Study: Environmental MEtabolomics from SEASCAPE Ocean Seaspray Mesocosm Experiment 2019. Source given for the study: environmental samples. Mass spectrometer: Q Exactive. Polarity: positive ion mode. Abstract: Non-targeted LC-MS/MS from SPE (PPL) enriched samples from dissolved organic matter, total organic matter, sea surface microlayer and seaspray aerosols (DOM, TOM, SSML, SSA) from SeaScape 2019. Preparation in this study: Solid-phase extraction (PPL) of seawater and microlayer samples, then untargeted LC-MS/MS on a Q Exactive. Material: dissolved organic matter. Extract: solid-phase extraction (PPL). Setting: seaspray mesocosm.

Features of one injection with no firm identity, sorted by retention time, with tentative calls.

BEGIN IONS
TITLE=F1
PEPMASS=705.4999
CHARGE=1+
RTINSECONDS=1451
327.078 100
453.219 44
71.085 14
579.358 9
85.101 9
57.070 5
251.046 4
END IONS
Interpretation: Best ion formula, uncertain: C45H70O4P+. Class: Organic phosphoric acids and derivatives. Estimated probability 0.67.
Chance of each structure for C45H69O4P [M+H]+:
- 9% tris(2-nonylphenyl) phosphate, CCCCCCCCCc1ccccc1OP(=O)(Oc1ccccc1CCCCCCCCC)Oc1ccccc1CCCCCCCCC
- 7% tris[2-(7-methyloctyl)phenyl] phosphate, CC(C)CCCCCCc1ccccc1OP(=O)(Oc1ccccc1CCCCCCC(C)C)Oc1ccccc1CCCCCCC(C)C
- 7% tris(4-nonylphenyl) phosphate, CCCCCCCCCc1ccc(OP(=O)(Oc2ccc(CCCCCCCCC)cc2)Oc2ccc(CCCCCCCCC)cc2)cc1
- 4% CCCCCCC(C)(C)c1ccc(OP(=O)(Oc2ccc(C(C)(C)CCCCCC)cc2)Oc2ccc(C(C)(C)CCCCCC)cc2)cc1 (in silico)
- 73% none of these
Annotated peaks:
- 57.070 C4H9+
- 71.085 C5H11+
- 85.101 C6H13+
- 251.046 C12H12O4P+
- 327.078 C18H16O4P+
- 453.219 C27H34O4P+
- 579.358 C36H52O4P+

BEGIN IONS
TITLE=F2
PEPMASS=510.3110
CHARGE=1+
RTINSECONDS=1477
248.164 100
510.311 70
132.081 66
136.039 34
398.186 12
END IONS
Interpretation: [M+H]+ of C33H39N3O2, probably Cyasorb, CCCCCCCCOc1ccc(-c2nc(-c3ccc(C)cc3C)nc(-c3ccc(C)cc3C)n2)c(O)c1. Class: Phenol ethers. Estimated probability 0.82.
Chance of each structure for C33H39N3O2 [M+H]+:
- 82% Cyasorb, CCCCCCCCOc1ccc(-c2nc(-c3ccc(C)cc3C)nc(-c3ccc(C)cc3C)n2)c(O)c1
- 3% CCCCC(CC)COc1ccc(-c2nc(-c3ccc(C)cc3C)nc(-c3ccc(C)cc3C)n2)c(O)c1
- 15% none of these
Annotated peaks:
- 132.081 C9H10N+
- 136.039 C7H6NO2+
- 248.164 C15H22NO2+
- 398.186 C25H24N3O2+
- 510.311 C33H40N3O2+ (precursor)

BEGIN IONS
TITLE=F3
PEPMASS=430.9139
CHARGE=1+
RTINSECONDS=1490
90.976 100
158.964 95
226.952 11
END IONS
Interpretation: Likely salt cluster ion: C6H6O12Na7+. Estimated probability 0.84.

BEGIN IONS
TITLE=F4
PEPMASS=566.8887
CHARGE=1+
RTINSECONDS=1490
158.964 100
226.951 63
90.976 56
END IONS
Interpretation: Reads as inorganic or metal-containing ion. Estimated probability 0.80.

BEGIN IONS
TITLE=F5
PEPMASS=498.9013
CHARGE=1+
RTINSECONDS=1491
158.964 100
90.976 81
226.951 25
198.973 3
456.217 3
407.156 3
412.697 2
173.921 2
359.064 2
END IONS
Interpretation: Likely salt cluster ion: C7H3O10F6Na6+. Estimated probability 0.96.

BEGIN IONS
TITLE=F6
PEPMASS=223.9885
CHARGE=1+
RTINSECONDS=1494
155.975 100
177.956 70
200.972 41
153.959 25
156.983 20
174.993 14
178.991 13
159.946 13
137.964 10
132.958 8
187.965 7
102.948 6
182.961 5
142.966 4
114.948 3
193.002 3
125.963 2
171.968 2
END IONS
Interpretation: Reads as inorganic or metal-containing ion. Estimated probability 0.80.

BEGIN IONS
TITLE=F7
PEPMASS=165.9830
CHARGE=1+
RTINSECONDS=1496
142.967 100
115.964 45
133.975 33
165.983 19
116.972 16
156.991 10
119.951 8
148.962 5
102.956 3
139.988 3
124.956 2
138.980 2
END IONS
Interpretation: Reads as inorganic or metal-containing ion. Estimated probability 0.80.

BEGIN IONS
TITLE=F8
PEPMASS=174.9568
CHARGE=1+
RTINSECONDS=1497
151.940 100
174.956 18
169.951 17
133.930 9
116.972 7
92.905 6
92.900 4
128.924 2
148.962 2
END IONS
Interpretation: Reads as inorganic or metal-containing ion. Estimated probability 0.80.

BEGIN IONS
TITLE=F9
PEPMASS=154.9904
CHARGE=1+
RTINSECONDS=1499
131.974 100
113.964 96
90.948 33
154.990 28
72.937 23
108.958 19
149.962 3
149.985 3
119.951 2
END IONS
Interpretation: Reads as inorganic or metal-containing ion. Estimated probability 0.80.

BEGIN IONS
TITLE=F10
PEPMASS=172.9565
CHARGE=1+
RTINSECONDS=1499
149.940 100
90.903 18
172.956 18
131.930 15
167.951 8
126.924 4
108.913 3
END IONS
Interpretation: Reads as inorganic or metal-containing ion. Estimated probability 0.80.

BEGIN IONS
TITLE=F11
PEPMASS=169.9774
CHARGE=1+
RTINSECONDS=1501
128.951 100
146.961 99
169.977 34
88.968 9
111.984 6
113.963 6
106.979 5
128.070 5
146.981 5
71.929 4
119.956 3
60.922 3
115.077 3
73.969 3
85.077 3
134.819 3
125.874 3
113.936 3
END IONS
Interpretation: Reads as inorganic or metal-containing ion. Estimated probability 0.80.

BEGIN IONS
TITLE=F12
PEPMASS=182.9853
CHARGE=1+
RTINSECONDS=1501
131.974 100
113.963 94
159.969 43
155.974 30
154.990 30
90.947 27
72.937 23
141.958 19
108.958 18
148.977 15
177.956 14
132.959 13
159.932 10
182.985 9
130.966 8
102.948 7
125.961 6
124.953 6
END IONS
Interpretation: Reads as inorganic or metal-containing ion. Estimated probability 0.80.

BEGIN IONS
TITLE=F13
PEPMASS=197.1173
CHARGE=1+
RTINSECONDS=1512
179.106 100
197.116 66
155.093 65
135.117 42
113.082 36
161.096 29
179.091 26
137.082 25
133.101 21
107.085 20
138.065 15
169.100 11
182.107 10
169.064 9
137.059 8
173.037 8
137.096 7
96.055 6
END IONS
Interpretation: [M+H]+ of C11H16O3, probably Loliolide, CC1(C)CC(O)CC2(C)OC(=O)C=C12. Estimated probability 0.77.
Chance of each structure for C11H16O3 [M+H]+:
- 77% Loliolide, CC1(C)CC(O)CC2(C)OC(=O)C=C12
- 23% none of these
Annotated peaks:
- 107.085 C8H11+
- 133.101 C10H13+
- 135.117 C10H15+
- 137.059 C8H9O2+
- 137.096 C9H13O+
- 161.096 C11H13O+
- 179.106 C11H15O2+
- 197.116 C11H17O3+ (precursor)

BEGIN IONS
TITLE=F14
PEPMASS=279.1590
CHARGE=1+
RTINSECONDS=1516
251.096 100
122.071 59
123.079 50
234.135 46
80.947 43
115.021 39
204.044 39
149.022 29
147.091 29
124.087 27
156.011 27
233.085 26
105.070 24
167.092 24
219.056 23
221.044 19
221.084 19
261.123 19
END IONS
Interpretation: The ion is C16H23O4+. A better scan would help confirm this.

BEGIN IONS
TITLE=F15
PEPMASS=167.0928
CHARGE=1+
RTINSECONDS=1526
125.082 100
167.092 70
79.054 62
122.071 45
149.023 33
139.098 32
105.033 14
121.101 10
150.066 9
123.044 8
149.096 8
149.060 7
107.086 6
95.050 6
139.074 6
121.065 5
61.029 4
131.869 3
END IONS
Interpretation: Tentative formulas, best first: C7H11N4O+ (score 0.91, explains 57%). If C7H11N4O+: main product ions: 150.066 C7H8N3O+, 139.098 C6H11N4+, 125.082 C5H9N4+, 122.071 C6H8N3+. Precursor loses CO to 139.098, C2H2O to 125.082, CH3NO to 122.071.

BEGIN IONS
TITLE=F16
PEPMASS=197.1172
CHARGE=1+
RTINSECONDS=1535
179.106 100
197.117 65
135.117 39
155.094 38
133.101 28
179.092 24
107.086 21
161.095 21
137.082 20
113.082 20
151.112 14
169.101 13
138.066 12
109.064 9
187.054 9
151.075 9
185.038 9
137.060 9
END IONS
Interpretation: [M+H]+ of C11H16O3; best candidate, uncertain: Loliolide, CC1(C)CC(O)CC2(C)OC(=O)C=C12. Estimated probability 0.58.
Chance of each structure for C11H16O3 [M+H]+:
- 58% Loliolide, CC1(C)CC(O)CC2(C)OC(=O)C=C12
- 42% none of these
Annotated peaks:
- 107.086 C8H11+
- 109.064 C7H9O+
- 133.101 C10H13+
- 135.117 C10H15+
- 137.060 C8H9O2+
- 151.075 C9H11O2+
- 151.112 C10H15O+
- 161.095 C11H13O+
- 179.106 C11H15O2+
- 197.117 C11H17O3+ (precursor)

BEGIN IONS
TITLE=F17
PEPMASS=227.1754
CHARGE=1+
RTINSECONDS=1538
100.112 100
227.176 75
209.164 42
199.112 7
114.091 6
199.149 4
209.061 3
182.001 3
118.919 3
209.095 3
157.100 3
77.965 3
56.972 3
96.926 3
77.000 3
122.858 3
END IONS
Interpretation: C12H23N2O2+; most likely C12H22N2O2 as [M+H]+. No structure assigned. A better scan would help confirm this. Estimated probability 0.78.
Annotated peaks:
- 100.112 C6H14N+
- 114.091 C6H12NO+
- 209.164 C12H21N2O+
- 227.176 C12H23N2O2+ (precursor)

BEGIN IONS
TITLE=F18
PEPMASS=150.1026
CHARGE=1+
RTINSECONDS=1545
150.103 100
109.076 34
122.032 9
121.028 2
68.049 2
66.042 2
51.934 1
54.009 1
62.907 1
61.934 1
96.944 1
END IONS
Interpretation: The ion is C8H12N3+. A better scan would help confirm this. Estimated probability 0.97.
Annotated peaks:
- 68.049 C4H6N+
- 109.076 C6H9N2+
- 150.103 C8H12N3+ (precursor)

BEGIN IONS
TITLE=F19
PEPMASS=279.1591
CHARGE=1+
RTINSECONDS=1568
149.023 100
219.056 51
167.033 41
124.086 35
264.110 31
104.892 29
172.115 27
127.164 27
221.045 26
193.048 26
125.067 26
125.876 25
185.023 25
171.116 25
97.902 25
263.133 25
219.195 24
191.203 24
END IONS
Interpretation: The ion is C16H23O4+.

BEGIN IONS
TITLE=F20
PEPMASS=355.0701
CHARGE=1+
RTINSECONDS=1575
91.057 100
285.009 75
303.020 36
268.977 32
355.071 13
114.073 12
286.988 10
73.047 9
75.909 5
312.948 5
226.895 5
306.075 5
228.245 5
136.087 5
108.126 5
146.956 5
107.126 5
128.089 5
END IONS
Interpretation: Reads as siloxane background ion. Estimated probability 0.95.

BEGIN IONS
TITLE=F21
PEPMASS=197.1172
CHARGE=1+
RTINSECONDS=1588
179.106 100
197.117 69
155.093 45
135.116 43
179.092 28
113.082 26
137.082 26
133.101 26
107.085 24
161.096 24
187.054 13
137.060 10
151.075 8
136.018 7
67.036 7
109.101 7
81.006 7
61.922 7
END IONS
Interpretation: [M+H]+ of C11H16O3, probably Loliolide, CC1(C)CC(O)CC2(C)OC(=O)C=C12. Estimated probability 0.77.
Chance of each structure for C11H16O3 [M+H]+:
- 77% Loliolide, CC1(C)CC(O)CC2(C)OC(=O)C=C12
- 23% none of these
Annotated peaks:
- 107.085 C8H11+
- 109.101 C8H13+
- 133.101 C10H13+
- 135.116 C10H15+
- 137.060 C8H9O2+
- 151.075 C9H11O2+
- 161.096 C11H13O+
- 179.106 C11H15O2+
- 197.117 C11H17O3+ (precursor)

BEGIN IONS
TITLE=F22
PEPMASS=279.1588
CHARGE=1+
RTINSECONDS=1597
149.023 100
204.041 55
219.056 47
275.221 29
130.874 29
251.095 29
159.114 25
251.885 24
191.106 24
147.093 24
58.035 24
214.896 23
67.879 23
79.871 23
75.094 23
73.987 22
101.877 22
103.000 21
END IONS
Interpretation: C16H23O4+; most likely C16H22O4 as [M+H]+. No structure assigned.

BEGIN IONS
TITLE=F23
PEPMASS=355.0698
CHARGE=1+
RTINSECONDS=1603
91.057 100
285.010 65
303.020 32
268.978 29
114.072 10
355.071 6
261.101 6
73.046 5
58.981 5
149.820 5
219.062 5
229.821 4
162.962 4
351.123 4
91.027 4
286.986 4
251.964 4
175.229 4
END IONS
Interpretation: Reads as siloxane background ion. Estimated probability 0.95.

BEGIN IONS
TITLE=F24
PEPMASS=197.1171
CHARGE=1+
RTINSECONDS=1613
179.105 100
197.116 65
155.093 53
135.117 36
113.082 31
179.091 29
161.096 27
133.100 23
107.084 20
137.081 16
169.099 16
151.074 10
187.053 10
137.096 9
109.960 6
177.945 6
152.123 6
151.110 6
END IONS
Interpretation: The ion is C11H17O3+. A better scan would help confirm this.

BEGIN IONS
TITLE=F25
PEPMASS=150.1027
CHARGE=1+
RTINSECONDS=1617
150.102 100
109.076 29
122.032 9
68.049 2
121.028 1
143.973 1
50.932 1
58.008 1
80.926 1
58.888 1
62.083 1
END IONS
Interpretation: The ion is C8H12N3+. A better scan would help confirm this. Estimated probability 0.97.
Annotated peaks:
- 68.049 C4H6N+
- 109.076 C6H9N2+
- 150.102 C8H12N3+ (precursor)
